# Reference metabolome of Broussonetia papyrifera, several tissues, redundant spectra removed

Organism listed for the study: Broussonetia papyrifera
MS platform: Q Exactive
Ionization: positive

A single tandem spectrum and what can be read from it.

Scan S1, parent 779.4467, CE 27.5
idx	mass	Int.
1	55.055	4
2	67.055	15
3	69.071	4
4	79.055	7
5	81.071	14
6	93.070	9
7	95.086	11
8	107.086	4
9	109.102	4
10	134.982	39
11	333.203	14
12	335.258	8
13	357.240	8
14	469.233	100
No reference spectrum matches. Formula: undetermined. Small ions: 95.086 C7H11+, 93.070 C7H9+, 81.071 C6H9+, 79.055 C6H7+.
